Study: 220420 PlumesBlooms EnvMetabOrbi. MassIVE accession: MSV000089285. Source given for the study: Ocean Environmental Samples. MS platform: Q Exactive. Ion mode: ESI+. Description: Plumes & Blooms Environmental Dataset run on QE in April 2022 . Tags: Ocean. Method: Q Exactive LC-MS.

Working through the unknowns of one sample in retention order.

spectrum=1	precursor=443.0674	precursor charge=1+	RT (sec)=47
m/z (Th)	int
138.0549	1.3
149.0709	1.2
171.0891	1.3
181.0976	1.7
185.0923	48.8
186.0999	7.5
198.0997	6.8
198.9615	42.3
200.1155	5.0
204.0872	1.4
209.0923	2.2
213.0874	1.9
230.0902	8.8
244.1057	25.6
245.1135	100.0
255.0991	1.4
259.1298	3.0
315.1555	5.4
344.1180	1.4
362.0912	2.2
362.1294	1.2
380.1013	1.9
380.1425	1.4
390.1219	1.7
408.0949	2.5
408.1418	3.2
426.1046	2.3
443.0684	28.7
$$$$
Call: Tentative formulas, best first: C18H20ClN2O7S+ (80% of fragment height). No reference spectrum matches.

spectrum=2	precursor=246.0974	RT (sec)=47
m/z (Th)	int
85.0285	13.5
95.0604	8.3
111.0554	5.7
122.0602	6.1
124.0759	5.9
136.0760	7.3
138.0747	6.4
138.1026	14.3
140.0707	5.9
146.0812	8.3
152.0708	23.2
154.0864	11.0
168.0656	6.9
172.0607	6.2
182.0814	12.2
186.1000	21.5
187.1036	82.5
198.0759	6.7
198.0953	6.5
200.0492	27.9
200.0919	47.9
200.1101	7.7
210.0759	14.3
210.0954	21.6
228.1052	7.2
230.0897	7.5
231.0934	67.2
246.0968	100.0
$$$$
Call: Neutral losses: 2 H2O to 210.0759, CH2O2 to 200.0919, CH2O2 + H2O to 182.0814. Small ions: 172.0607 C7H10NO4+, 168.0656 C8H10NO3+, 154.0864 C8H12NO2+, 152.0708 C8H10NO2+, 146.0812 C6H12NO3+, 140.0707 C7H10NO2+, 138.1026 C7H12N3+, 136.0760 C8H10NO+, 124.0759 C7H10NO+, 122.0602 C7H8NO+, 111.0554 C5H7N2O+, 95.0604 C5H7N2+, 85.0285 C4H5O2+. No formula scored well. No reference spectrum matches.

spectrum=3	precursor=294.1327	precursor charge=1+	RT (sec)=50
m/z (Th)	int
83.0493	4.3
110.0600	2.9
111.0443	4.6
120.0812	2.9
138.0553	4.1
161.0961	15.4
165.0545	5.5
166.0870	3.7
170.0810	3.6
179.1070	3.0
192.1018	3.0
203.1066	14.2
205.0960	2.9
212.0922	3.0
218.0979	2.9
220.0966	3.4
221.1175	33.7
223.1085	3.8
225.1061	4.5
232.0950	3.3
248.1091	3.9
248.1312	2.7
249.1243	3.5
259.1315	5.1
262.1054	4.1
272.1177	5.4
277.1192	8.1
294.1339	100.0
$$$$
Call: Neutral losses: CH4O to 262.1054. Small ions: 170.0810 C8H12NO3+, 138.0553 C7H8NO2+, 120.0812 C8H10N+, 111.0443 C6H7O2+, 110.0600 C6H8NO+, 83.0493 C5H7O+. No formula scored well. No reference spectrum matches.

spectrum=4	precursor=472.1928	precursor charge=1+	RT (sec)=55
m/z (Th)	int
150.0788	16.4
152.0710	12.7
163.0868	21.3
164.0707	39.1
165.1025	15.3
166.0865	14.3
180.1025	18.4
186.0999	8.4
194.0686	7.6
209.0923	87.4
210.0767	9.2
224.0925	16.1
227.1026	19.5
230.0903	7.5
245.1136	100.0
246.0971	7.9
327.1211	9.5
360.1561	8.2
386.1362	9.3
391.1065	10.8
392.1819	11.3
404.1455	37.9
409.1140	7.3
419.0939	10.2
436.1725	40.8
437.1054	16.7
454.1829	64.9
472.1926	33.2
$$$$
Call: Neutral losses: H2O to 454.1829, 2 H2O to 436.1725. Tentative formulas, best first: C20H30N3O10+ (86% of fragment height). Top candidate: [M+H]+ of C20H29N3O10. Under C20H30N3O10+: peaks explained: 454.1829 C20H28N3O9+, 436.1725 C20H26N3O8+, 404.1455 C19H22N3O7+, 392.1819 C19H26N3O6+, 360.1561 C18H22N3O5+, 246.0971 C10H16NO6+, 245.1136 C10H17N2O5+, 227.1026 C10H15N2O4+, 224.0925 C11H14NO4+, 210.0767 C10H12NO4+, 209.0923 C10H13N2O3+, 180.1025 C10H14NO2+, 166.0865 C9H12NO2+, 165.1025 C9H13N2O+, 164.0707 C9H10NO2+, 163.0868 C9H11N2O+, 152.0710 C8H10NO2+. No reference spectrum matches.

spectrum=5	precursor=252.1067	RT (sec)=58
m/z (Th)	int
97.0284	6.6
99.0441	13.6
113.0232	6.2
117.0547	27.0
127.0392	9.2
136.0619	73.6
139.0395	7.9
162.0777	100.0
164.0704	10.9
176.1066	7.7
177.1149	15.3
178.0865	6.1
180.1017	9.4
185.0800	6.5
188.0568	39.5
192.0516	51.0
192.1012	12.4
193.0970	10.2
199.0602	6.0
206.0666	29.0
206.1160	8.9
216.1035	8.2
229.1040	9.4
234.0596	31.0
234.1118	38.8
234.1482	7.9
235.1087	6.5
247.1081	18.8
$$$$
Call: Small ions: 117.0547 C5H9O3+, 99.0441 C5H7O2+, 97.0284 C5H5O2+. No formula scored well. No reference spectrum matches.

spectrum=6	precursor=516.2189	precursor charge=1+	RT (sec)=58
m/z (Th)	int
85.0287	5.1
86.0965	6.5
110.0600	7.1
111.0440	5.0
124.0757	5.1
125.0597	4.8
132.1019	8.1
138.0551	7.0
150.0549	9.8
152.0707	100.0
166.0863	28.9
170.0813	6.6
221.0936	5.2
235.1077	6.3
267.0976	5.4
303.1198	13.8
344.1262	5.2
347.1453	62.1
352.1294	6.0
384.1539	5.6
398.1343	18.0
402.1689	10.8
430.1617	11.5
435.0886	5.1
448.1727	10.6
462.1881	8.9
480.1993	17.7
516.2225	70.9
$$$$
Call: Small ions: 170.0813 C8H12NO3+, 166.0863 C9H12NO2+, 152.0707 C8H10NO2+, 138.0551 C7H8NO2+, 132.1019 C6H14NO2+, 124.0757 C7H10NO+, 111.0440 C6H7O2+, 110.0600 C6H8NO+, 86.0965 C5H12N+, 85.0287 C4H5O2+. Tentative formulas, best first: C22H34N3O11+ (91% of fragment height). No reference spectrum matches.

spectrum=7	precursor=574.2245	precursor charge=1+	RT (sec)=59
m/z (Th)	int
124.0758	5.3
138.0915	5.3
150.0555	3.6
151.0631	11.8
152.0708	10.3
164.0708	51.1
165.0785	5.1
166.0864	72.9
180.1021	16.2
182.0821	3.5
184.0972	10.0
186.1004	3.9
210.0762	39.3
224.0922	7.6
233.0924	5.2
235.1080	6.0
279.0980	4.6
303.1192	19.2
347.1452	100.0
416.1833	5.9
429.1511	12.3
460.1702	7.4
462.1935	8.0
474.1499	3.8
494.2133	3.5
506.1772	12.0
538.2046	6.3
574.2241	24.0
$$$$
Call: Small ions: 166.0864 C9H12NO2+, 152.0708 C8H10NO2+, 138.0915 C8H12NO+, 124.0758 C7H10NO+. Tentative formulas, best first: C24H36N3O13+ (100% of fragment height). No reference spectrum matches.

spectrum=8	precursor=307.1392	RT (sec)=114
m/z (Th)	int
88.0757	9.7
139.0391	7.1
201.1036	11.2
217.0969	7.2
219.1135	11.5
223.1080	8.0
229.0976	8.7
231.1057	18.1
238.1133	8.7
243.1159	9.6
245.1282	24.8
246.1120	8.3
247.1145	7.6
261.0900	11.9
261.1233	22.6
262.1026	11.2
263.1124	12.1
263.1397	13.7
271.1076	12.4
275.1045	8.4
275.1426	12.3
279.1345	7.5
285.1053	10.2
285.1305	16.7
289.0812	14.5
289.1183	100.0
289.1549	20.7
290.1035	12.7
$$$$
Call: Small ions: 88.0757 C4H10NO+. No formula scored well. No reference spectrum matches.

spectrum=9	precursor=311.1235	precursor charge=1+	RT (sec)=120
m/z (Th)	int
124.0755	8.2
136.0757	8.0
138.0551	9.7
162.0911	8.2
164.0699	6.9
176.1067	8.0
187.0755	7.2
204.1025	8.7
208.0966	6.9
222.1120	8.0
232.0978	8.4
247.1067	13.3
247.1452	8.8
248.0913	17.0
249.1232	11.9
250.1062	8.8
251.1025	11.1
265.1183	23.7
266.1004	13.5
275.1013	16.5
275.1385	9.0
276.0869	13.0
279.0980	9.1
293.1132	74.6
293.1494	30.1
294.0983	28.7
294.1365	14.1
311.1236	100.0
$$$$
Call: Likely formula C14H18N2O6 ([M+H]+, ion C14H19N2O6+). Estimated probability 0.86.
Fragment ions: 311.1236 C14H19N2O6+ (precursor) | 294.0983 C14H16NO6+ (loss of NH3) | 293.1132 C14H17N2O5+ (loss of H2O) | 279.0980 C13H15N2O5+ (loss of CH4O) | 276.0869 C14H14NO5+ (loss of H2O + NH3) | 265.1183 C13H17N2O4+ (loss of CH2O2) | 251.1025 C12H15N2O4+ (loss of C2H4O2) | 249.1232 C13H17N2O3+ (loss of CH2O3) | 248.0913 C13H14NO4+ (loss of CH5NO2) | 232.0978 C13H14NO3+ (loss of CH5NO3) | 222.1120 C12H16NO3+ (loss of C2H3NO3) | 208.0966 C11H14NO3+ (loss of C3H5NO3) | 204.1025 C12H14NO2+ (loss of C2H5NO4) | 187.0755 C12H11O2+ (loss of C2H8N2O4) | 176.1067 C11H14NO+ (loss of C3H5NO5) | 164.0699 C9H10NO2+ (loss of C5H9NO4) | 162.0911 C10H12NO+ (loss of C4H7NO5) | 138.0551 C7H8NO2+ (loss of C7H11NO4) | 136.0757 C8H10NO+ (loss of C6H9NO5) | 124.0755 C7H10NO+ (loss of C7H9NO5)

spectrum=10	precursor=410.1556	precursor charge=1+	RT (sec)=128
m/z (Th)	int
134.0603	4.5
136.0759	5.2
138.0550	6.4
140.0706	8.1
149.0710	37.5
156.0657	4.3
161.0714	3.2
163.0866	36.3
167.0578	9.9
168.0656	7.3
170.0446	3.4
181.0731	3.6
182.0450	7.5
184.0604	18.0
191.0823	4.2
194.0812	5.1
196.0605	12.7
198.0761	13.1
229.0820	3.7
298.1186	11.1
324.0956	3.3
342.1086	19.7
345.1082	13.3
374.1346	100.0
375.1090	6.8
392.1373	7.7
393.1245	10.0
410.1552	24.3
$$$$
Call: Likely formula C18H23N3O8 ([M+H]+, ion C18H24N3O8+). Estimated probability 0.70.
Fragment ions: 410.1552 C18H24N3O8+ (precursor) | 374.1346 C18H20N3O6+ (loss of 2 H2O) | 345.1082 C17H17N2O6+ (loss of CH7NO2) | 342.1086 C17H16N3O5+ (loss of CH8O3) | 298.1186 C16H16N3O3+ (loss of C2H8O5) | 198.0761 C9H12NO4+ | 196.0605 C9H10NO4+ | 194.0812 C10H12NO3+ | 191.0823 C10H11N2O2+ | 184.0604 C8H10NO4+ | 182.0450 C8H8NO4+ | 168.0656 C8H10NO3+ | 163.0866 C9H11N2O+ | 156.0657 C7H10NO3+ | 149.0710 C8H9N2O+ | 140.0706 C7H10NO2+ | 138.0550 C7H8NO2+ | 136.0759 C8H10NO+ | 134.0603 C8H8NO+

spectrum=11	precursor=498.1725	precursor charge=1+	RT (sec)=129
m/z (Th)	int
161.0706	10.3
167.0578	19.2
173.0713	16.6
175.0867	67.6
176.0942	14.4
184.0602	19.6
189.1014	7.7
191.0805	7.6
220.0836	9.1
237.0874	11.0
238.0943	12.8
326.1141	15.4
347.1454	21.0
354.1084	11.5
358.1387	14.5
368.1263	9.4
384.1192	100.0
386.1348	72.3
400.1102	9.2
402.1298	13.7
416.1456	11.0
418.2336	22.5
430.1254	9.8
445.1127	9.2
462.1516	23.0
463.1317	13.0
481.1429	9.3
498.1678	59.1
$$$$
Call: Probably not a sample metabolite as such: calcium adduct ion, CaC17H34N2O12+. Estimated probability 0.53.

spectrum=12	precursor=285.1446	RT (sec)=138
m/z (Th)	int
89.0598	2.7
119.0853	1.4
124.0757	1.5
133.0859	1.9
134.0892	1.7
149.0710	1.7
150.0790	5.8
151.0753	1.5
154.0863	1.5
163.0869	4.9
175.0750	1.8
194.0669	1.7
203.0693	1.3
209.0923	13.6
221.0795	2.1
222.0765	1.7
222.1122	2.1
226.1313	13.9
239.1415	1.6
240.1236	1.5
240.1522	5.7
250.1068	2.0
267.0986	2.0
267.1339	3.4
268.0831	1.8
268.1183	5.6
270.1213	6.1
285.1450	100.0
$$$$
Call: [M+H]+ of C13H20N2O5; a weak lead is Palythene, CC=CNC1=C(OC)C(=NCC(=O)O)CC(O)(CO)C1 or something close to it. Class: Carboxylic acids and derivatives. Estimated probability 0.54.
Fragment ions: 285.1450 C13H21N2O5+ (precursor) | 270.1213 C12H18N2O5+• | 268.1183 C13H18NO5+ (loss of NH3) | 267.1339 C13H19N2O4+ (loss of H2O) | 250.1068 C13H16NO4+ (loss of H2O + NH3) | 240.1236 C12H18NO4+ (loss of CH3NO) | 226.1313 C11H18N2O3+• | 222.1122 C12H16NO3+ (loss of CH5NO2) | 222.0765 C11H12NO4+ (loss of C2H9NO) | 209.0923 C10H13N2O3+ (loss of C3H8O2) | 175.0750 C11H11O2+ (loss of C2H10N2O3) | 163.0869 C9H11N2O+ (loss of C4H10O4) | 154.0863 C8H12NO2+ (loss of C5H9NO3) | 151.0753 C9H11O2+ (loss of C4H10N2O3) | 150.0790 C8H10N2O+• | 149.0710 C8H9N2O+ (loss of C5H12O4) | 133.0859 C6H13O3+ (loss of C7H8N2O2) | 124.0757 C7H10NO+ (loss of C6H11NO4) | 119.0853 C9H11+ (loss of C4H10N2O5) | 89.0598 C4H9O2+ (loss of C9H12N2O3)
Structure candidates for C13H20N2O5 [M+H]+, most likely first: Palythene, CC=CNC1=C(OC)C(=NCC(=O)O)CC(O)(CO)C1: 0.28 | none of these: 0.72

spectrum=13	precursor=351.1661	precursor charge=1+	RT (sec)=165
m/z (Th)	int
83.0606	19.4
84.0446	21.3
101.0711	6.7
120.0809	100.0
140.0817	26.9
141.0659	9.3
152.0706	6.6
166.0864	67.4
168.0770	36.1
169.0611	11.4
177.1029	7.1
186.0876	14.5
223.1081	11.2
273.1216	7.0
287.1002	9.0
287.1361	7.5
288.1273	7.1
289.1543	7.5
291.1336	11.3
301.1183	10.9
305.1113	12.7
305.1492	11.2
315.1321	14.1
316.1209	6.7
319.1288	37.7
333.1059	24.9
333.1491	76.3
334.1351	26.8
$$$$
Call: [M+H]+ of C16H22N4O5; a weak lead is Gln-Gly-Phe, NC(=O)CCC(N)C(=O)NCC(=O)NC(Cc1ccccc1)C(=O)O or something close to it. Class: Polypeptides. Estimated probability 0.56.
Fragment ions: 291.1336 C15H19N2O4+ (loss of CH4N2O) | 287.1361 C11H19N4O5+ (loss of C5H4) | 223.1081 C11H15N2O3+ (loss of C5H8N2O2) | 186.0876 C7H12N3O3+ (loss of C9H11NO2) | 177.1029 C10H13N2O+ (loss of C6H10N2O4) | 169.0611 C7H9N2O3+ (loss of C9H14N2O2) | 168.0770 C7H10N3O2+ (loss of C9H13NO3) | 166.0864 C9H12NO2+ (loss of C7H11N3O3) | 152.0706 C8H10NO2+ (loss of C8H13N3O3) | 141.0659 C6H9N2O2+ | 140.0817 C6H10N3O+ | 120.0809 C8H10N+ | 101.0711 C4H9N2O+ | 84.0446 C4H6NO+ | 83.0606 C4H7N2+
Structure candidates for C16H22N4O5 [M+H]+, most likely first: Gln-Gly-Phe, NC(=O)CCC(N)C(=O)NCC(=O)NC(Cc1ccccc1)C(=O)O: 0.56 | none of these: 0.44

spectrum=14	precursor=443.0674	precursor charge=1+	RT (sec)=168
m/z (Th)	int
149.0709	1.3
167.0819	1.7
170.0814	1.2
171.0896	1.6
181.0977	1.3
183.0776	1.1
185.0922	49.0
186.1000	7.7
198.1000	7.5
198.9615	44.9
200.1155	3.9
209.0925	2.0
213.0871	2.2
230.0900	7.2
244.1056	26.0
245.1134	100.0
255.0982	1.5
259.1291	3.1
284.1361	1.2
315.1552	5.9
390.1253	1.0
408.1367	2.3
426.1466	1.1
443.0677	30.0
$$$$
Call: Tentative formulas, best first: C18H20ClN2O7S+ (93% of fragment height). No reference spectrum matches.

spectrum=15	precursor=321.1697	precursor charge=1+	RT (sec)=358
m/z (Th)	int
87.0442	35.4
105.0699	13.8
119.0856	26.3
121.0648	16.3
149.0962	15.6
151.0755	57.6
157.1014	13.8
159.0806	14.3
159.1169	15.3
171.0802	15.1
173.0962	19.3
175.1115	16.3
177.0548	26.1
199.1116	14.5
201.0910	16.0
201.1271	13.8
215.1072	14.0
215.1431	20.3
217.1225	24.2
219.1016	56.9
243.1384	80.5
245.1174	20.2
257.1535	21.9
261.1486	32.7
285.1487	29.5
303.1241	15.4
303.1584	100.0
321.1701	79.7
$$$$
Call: Likely formula C18H24O5 ([M+H]+, ion C18H25O5+). Estimated probability 0.85.
Fragment ions: 321.1701 C18H25O5+ (precursor) | 303.1584 C18H23O4+ (loss of H2O) | 285.1487 C18H21O3+ (loss of 2 H2O) | 261.1486 C16H21O3+ (loss of C2H4O2) | 257.1535 C17H21O2+ (loss of CH2O2 + H2O) | 245.1174 C15H17O3+ (loss of C3H8O2) | 243.1384 C16H19O2+ (loss of C2H6O3) | 219.1016 C13H15O3+ (loss of C5H10O2) | 217.1225 C14H17O2+ (loss of C4H8O3) | 215.1431 C15H19O+ (loss of C3H6O4) | 215.1072 C14H15O2+ (loss of C4H10O3) | 201.1271 C14H17O+ (loss of C4H8O4) | 201.0910 C13H13O2+ (loss of C5H12O3) | 199.1116 C14H15O+ (loss of C4H10O4) | 177.0548 C10H9O3+ (loss of C8H16O2) | 175.1115 C12H15O+ (loss of C6H10O4) | 173.0962 C12H13O+ (loss of C6H12O4) | 171.0802 C12H11O+ (loss of C6H14O4) | 159.1169 C12H15+ (loss of C6H10O5) | 159.0806 C11H11O+ (loss of C7H14O4) | 157.1014 C12H13+ (loss of C6H12O5) | 151.0755 C9H11O2+ (loss of C9H14O3) | 149.0962 C10H13O+ (loss of C8H12O4) | 121.0648 C8H9O+ | 119.0856 C9H11+ | 105.0699 C8H9+ | 87.0442 C4H7O2+
